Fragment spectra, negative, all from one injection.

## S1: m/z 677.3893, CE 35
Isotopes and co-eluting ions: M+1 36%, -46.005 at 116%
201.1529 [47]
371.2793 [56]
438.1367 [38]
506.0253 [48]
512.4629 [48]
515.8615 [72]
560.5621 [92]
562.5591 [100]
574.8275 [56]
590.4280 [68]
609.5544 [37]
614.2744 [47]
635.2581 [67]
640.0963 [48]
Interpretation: Ion formula probably C37H57O11-. Some main peaks are unassigned, so the spectrum may be mixed. RT 80.4 min.

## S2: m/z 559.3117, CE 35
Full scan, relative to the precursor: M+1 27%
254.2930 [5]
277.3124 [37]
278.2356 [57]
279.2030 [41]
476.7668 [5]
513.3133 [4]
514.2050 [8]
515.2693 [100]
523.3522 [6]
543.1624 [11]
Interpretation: Ion formula probably C28H47O11-. A better scan would help confirm this. Some main peaks are unassigned, so the spectrum may be mixed. RT 80.5 min.

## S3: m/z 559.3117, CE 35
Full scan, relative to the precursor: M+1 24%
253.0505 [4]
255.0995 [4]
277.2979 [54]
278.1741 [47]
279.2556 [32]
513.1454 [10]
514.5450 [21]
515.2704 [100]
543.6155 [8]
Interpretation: Ion formula probably C28H47O11-. A better scan would help confirm this. Some main peaks are unassigned, so the spectrum may be mixed. RT 80.5 min.

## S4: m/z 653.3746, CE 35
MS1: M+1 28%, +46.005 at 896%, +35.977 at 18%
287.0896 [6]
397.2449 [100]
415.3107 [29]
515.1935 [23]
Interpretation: Ranked ion formulas (unconfirmed): C25H58N4O13P-, score 0.39. RT 80.8 min.

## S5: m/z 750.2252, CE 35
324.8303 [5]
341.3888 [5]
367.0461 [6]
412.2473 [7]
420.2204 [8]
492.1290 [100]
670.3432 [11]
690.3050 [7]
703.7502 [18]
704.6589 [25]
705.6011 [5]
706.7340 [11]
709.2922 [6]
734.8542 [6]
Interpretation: Ion formula probably C34H40NO18-. Confidence 0.54. RT 81.3 min.
Peak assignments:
  367.0461 C19H11O8-
  492.1290 C26H22NO9-

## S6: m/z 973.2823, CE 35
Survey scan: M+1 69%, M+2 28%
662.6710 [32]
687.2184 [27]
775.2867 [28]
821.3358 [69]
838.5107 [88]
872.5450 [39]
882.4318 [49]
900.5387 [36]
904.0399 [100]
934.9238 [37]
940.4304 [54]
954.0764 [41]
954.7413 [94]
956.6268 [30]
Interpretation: Ion formula probably C42H53O26-. Some main peaks are unassigned, so the spectrum may be mixed. RT 82.1 min.

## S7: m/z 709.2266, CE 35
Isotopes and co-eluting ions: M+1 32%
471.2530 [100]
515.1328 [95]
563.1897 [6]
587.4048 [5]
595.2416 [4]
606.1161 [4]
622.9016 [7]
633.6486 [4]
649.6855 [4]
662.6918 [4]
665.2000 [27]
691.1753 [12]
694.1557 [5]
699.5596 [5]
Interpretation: Ranked ion formulas (unconfirmed): C33H42O15P-, score 0.69. Top candidate: [M-H]- of C33H43O15P. Under C33H42O15P-: fragments: 665.2000 C31H38O14P-, 563.1897 C24H36O13P-, 515.1328 C22H28O12P-. RT 82.1 min.

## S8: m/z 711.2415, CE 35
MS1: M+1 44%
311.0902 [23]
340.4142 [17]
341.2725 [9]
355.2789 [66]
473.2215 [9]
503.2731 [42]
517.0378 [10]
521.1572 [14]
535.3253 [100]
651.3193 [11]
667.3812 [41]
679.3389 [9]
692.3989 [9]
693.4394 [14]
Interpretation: Ion formula probably C40H39O12-. A better scan would help confirm this. Some main peaks are unassigned, so the spectrum may be mixed. RT 82.2 min.

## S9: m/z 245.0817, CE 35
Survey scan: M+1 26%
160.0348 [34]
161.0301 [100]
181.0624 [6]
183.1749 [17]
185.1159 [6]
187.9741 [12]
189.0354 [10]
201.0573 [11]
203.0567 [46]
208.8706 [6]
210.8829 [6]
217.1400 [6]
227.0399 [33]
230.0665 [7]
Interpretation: Ion formula probably C14H13O4-. A better scan would help confirm this. Some main peaks are unassigned, so the spectrum may be mixed. RT 82.2 min.

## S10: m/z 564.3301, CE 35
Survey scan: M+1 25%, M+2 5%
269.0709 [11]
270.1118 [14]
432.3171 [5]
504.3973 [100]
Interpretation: Ion formula probably C27H51NO9P-. Another ion of the same compound would help confirm this. Some main peaks are unassigned, so the spectrum may be mixed. RT 82.4 min.

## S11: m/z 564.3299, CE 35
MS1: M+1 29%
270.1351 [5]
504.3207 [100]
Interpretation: Ion formula probably C27H51NO9P-. Another ion of the same compound would help confirm this. Confidence 0.55. RT 82.5 min.
Peak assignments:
  270.1351 C13H20NO5-

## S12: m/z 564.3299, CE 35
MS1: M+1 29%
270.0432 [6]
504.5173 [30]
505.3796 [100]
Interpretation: Ion formula probably C27H51NO9P-. Another ion of the same compound would help confirm this. Some main peaks are unassigned, so the spectrum may be mixed. RT 82.5 min.

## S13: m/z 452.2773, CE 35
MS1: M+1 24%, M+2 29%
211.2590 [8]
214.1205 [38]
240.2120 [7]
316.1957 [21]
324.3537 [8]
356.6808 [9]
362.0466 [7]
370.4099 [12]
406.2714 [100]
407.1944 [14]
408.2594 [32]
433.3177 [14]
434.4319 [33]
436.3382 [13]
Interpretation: Ion formula probably C21H43NO7P-. Confidence 0.57. RT 82.5 min.
Peak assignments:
  214.1205 C7H21NO4P-
  406.2714 C20H41NO5P- (CH2O2 lost)

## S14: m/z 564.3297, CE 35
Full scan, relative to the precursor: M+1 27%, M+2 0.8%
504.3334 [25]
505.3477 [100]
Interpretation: Ion formula probably C27H51NO9P-. Another ion of the same compound would help confirm this. Some main peaks are unassigned, so the spectrum may be mixed. RT 82.5 min.

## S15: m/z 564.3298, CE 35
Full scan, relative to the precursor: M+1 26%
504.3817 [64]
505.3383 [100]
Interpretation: Ion formula probably C27H51NO9P-. Another ion of the same compound would help confirm this. RT 82.6 min.

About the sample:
Listed for the study as a whole: Petroselinum crispum, blank sample
Instrument: LTQ-FT (Thermo Fisher Scientific)
Sample metadata: tissue: root; organism: Petroselinum crispum; cultivar: Paramount; treatment: cultivation shelf grown, 34S labeled
Dataset: LC-MS analysis of parsley
